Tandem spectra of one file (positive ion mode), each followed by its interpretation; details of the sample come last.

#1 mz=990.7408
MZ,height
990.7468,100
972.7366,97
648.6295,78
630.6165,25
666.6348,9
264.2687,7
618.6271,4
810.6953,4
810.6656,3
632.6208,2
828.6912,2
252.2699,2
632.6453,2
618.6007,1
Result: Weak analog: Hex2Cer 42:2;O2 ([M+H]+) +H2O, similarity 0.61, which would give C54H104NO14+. tR 8.0 min.

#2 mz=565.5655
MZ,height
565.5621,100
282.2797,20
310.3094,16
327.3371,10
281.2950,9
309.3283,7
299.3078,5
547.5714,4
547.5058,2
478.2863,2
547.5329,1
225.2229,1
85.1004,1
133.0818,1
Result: Likely N-[2-(hexadecanoylamino)ethyl]octadecanamide, CCCCCCCCCCCCCCCCCC(=O)NCCNC(=O)CCCCCCCCCCCCCCC or a close isomer (C36H72N2O2, [M+H]+). Confidence 0.72. tR 7.7 min.
Peak formulas, by exact mass: m/z 85.1004 C6H13+; m/z 281.2950 C18H37N2+; m/z 282.2797 C18H36NO+; m/z 310.3094 C20H40NO+; m/z 327.3371 C20H43N2O+; m/z 565.5621 precursor
Chance of each structure for C36H72N2O2 [M+H]+: 0.72 N-[2-(hexadecanoylamino)ethyl]octadecanamide, CCCCCCCCCCCCCCCCCC(=O)NCCNC(=O)CCCCCCCCCCCCCCC; 0.28 something else

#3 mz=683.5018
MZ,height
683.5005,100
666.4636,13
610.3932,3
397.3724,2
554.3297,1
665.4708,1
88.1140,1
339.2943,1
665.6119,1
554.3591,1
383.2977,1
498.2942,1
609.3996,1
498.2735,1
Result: Ion formula probably C41H72KO5+. This ion alone may not settle the call. tR 8.0 min.

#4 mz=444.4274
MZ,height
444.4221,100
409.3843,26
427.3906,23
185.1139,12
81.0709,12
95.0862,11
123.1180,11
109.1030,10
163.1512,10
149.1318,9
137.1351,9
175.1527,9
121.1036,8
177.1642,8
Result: Small ions: 149.1318 C11H17+, 95.0862 C7H11+. tR 6.2 min.

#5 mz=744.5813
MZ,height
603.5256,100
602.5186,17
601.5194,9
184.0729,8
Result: Ion formula probably C42H81NO7P+. What was isolated is the M+2 isotope of that ion. Confidence 0.54. tR 6.5 min.

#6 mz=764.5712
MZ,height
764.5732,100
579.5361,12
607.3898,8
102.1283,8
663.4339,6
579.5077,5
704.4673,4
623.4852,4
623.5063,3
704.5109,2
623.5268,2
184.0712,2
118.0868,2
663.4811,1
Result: Small ions: 118.0868 C5H12NO2+, 102.1283 C6H16N+. tR 8.4 min.

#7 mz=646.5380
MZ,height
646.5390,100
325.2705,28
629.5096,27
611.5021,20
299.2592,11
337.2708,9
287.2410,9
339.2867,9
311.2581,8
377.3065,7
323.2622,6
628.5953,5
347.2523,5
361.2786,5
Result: Ion formula probably C40H72NO5+. Likely class: Glycerolipids. Confidence 0.82. tR 7.4 min.
Peak formulas, by exact mass: m/z 299.2592 C18H35O3+; m/z 311.2581 C19H35O3+; m/z 323.2622 C23H33N+•; m/z 377.3065 C24H41O3+; m/z 611.5021 C40H67O4+ (H2O + NH3 lost); m/z 629.5096 C40H69O5+ (NH3 lost); m/z 646.5390 precursor

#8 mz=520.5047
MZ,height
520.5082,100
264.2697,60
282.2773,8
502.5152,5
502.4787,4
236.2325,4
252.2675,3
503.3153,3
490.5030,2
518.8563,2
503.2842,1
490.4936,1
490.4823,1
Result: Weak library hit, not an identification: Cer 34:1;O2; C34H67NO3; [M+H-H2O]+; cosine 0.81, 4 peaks. tR 8.3 min.

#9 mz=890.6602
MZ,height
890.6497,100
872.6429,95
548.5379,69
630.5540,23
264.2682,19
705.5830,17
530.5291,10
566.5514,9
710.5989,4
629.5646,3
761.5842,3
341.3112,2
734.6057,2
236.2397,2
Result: Tentatively the lipid Hex2Cer 36:1;O2 (C48H91NO13, [M+H]+). Confidence 0.65. tR 6.6 min.
Peak formulas, by exact mass: m/z 264.2682 C18H34N+; m/z 530.5291 C36H68NO+; m/z 548.5379 C36H70NO2+; m/z 566.5514 C36H72NO3+; m/z 630.5540 C41H74O4+•; m/z 705.5830 C40H81O9+ (C8H11NO4 lost); m/z 872.6429 C48H90NO12+ (H2O lost); m/z 890.6497 precursor

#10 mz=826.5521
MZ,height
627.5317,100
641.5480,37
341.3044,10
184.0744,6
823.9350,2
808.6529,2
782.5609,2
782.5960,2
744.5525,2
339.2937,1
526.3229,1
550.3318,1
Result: Ion formula probably C45H81NO10P+. Confidence 0.83. tR 6.2 min.
Peak formulas, by exact mass: m/z 184.0744 C12H10NO+; m/z 341.3044 C21H41O3+; m/z 627.5317 C41H71O4+ (C4H10NO6P lost); m/z 641.5480 C42H73O4+ (C3H8NO6P lost)

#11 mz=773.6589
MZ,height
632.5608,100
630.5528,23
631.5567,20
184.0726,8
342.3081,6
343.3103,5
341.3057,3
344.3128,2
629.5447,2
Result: Ion formula probably C44H89N2O8+. This ion alone may not settle the call. Confidence 0.66. tR 7.3 min.
Peak formulas, by exact mass: m/z 343.3103 C23H39N2+

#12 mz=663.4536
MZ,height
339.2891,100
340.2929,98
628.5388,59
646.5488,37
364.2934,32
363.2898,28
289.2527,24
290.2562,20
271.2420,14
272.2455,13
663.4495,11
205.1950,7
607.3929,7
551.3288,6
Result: Ion C42H64O4P+, likely [M+H]+ of C42H63O4P; structure open. Much of the strong signal is not assigned to this ion. tR 8.0 min.

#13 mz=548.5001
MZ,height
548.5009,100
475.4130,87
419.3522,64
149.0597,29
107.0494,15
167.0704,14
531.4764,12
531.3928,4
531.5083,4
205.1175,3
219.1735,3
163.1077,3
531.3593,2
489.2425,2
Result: Likely Irganox 1076, CCCCCCCCCCCCCCCCCCOC(=O)CCc1cc(C(C)(C)C)c(O)c(C(C)(C)C)c1 or a close isomer (C35H62O3, [M+NH4]+). Likely class: Fatty Acyls. Confidence 0.77. tR 8.2 min.
Peak formulas, by exact mass: m/z 107.0494 C7H7O+; m/z 149.0597 C9H9O2+; m/z 167.0704 C9H11O3+; m/z 419.3522 C27H47O3+ (C8H19N lost); m/z 475.4130 C31H55O3+ (C4H11N lost); m/z 531.4764 C35H63O3+ (NH3 lost); m/z 548.5009 precursor
Chance of each structure for C35H62O3 [M+NH4]+: 0.77 Irganox 1076, CCCCCCCCCCCCCCCCCCOC(=O)CCc1cc(C(C)(C)C)c(O)c(C(C)(C)C)c1; 0.03 octadecyl 3-(2,3-ditert-butyl-4-hydroxyphenyl)propanoate, CCCCCCCCCCCCCCCCCCOC(=O)CCc1ccc(O)c(C(C)(C)C)c1C(C)(C)C; 0.20 something else

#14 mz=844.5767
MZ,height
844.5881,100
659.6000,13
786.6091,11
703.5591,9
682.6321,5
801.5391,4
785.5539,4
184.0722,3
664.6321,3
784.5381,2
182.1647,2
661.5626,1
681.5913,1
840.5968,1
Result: Ion formula probably C47H84NNaO8P+. This ion alone may not settle the call. tR 7.6 min.

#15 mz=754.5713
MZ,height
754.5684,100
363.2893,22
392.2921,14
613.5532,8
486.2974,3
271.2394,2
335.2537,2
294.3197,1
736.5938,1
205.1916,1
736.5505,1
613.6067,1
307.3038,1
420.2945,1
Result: Tentatively the lipid PE O-38:4 (C43H80NO7P, [M+H]+). Confidence 0.60. tR 7.6 min.
Peak formulas, by exact mass: m/z 363.2893 C23H39O3+; m/z 486.2974 C25H45NO6P+; m/z 613.5532 C41H73O3+ (C2H8NO4P lost); m/z 754.5684 precursor

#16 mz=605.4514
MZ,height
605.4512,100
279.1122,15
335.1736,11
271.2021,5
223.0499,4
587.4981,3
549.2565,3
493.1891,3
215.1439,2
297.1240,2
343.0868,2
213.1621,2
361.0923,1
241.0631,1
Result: Ranked ion formulas (unconfirmed): C35H61N2O6+ (52% of fragment height). tR 7.5 min.

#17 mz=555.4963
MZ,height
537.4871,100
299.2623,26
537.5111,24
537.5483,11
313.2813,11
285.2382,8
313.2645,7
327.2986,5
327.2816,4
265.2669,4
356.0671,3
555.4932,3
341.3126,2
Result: Ion formula probably C34H67O5+. tR 7.5 min.
Peak formulas, by exact mass: m/z 537.4871 C34H65O4+ (H2O lost); m/z 555.4932 precursor

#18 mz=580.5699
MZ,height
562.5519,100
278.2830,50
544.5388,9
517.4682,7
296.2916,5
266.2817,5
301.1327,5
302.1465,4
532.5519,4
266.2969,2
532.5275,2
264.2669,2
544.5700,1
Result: Tentatively the lipid Cer 37:1;O2 (C37H73NO3, [M+H]+). Confidence 0.57. tR 7.6 min.
Peak formulas, by exact mass: m/z 278.2830 C19H36N+; m/z 562.5519 C37H72NO2+ (H2O lost)

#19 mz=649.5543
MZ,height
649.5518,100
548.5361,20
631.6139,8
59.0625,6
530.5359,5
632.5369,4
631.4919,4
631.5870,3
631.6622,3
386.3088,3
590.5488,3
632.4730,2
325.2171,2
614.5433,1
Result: Reads as inorganic or metal-containing ion. Confidence 0.65. tR 7.4 min.

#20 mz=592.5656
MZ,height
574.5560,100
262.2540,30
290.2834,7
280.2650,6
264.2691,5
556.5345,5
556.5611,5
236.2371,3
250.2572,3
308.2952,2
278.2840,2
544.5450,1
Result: Tentatively the lipid Cer 38:2;O2 (C38H73NO3, [M+H]+). Confidence 0.58. tR 7.6 min.
Peak formulas, by exact mass: m/z 262.2540 C18H32N+; m/z 264.2691 C18H34N+; m/z 290.2834 C20H36N+; m/z 574.5560 C38H72NO2+ (H2O lost)

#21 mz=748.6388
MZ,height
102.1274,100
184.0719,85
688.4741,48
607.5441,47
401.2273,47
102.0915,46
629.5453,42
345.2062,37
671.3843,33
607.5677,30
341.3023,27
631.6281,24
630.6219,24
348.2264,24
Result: Small ions: 102.1274 C6H16N+, 102.0915 C5H12NO+. tR 8.4 min.

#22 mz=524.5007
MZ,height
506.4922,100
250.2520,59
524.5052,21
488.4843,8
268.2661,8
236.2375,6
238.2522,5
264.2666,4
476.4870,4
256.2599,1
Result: Tentatively the lipid Cer 33:1;O2 (C33H65NO3, [M+H]+). Confidence 0.52. tR 6.6 min.
Peak formulas, by exact mass: m/z 236.2375 C16H30N+; m/z 238.2522 C16H32N+; m/z 250.2520 C17H32N+; m/z 488.4843 C33H62NO+ (2 H2O lost); m/z 506.4922 C33H64NO2+ (H2O lost); m/z 524.5052 precursor

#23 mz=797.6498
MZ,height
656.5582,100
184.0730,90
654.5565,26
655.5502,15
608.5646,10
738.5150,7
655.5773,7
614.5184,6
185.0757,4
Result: Ion formula probably C46H90N2O6P+. Confidence 0.90. tR 7.0 min.
Peak formulas, by exact mass: m/z 184.0730 C5H15NO4P+; m/z 654.5565 C39H77NO4P+ (C7H13NO2 lost); m/z 655.5502 C38H76N2O4P+ (C8H14O2 lost); m/z 655.5773 C40H80O4P+ (C6H10N2O2 lost)

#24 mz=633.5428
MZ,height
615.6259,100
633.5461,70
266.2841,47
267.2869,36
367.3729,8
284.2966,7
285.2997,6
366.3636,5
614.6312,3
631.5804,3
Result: Composition C38H74NaO5+; not identified further. This ion alone may not settle the call. tR 8.6 min.

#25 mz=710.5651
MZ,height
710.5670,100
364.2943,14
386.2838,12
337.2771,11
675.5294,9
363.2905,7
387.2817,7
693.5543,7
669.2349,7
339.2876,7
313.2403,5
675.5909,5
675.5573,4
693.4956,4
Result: Mass differences fit H2O + NH3 to 675.5294. tR 7.5 min.

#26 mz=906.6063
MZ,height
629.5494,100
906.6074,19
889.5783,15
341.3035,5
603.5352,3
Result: Ion C47H89NO13P+, likely [M+NH4]+ of C47H85O13P; structure open. Likely class: Glycerophospholipids. Confidence 0.82. tR 6.5 min.
Peak formulas, by exact mass: m/z 341.3035 C21H41O3+; m/z 629.5494 C41H73O4+; m/z 889.5783 C47H86O13P+ (NH3 lost); m/z 906.6074 precursor

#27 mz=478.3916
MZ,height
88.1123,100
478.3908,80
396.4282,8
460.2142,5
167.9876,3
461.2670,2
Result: Ion formula probably C29H52NO4+. A better scan would help confirm this. Confidence 0.72. tR 7.5 min.
Peak formulas, by exact mass: m/z 88.1123 C5H14N+; m/z 478.3908 precursor

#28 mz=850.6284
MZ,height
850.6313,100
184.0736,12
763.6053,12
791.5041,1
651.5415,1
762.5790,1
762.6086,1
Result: Ion formula probably C49H89NO8P+. Confidence 0.87. tR 7.1 min.
Peak formulas, by exact mass: m/z 184.0736 C5H15NO4P+; m/z 762.5790 C45H81NO6P+ (C4H8O2 lost); m/z 850.6313 precursor

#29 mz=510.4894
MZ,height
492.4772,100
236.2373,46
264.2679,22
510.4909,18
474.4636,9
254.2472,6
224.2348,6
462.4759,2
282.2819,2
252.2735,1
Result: Tentatively the lipid Cer 32:1;O2 (C32H63NO3, [M+H]+). Confidence 0.65. tR 6.2 min.
Peak formulas, by exact mass: m/z 236.2373 C16H30N+; m/z 254.2472 C16H32NO+; m/z 264.2679 C18H34N+; m/z 474.4636 C32H60NO+ (2 H2O lost); m/z 492.4772 C32H62NO2+ (H2O lost); m/z 510.4909 precursor

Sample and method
Organism: Homo sapiens
Material: cultured hepatoma cells
Time: 24 h
Genotype: PPP1R3B knockdown (shRNA 2640)
Medium: delipidated serum DMEM
Treatment: oleic acid 200 uM
Strain: HuH-7 Lok
Method: positive mode QTOF lipidomics
Dataset: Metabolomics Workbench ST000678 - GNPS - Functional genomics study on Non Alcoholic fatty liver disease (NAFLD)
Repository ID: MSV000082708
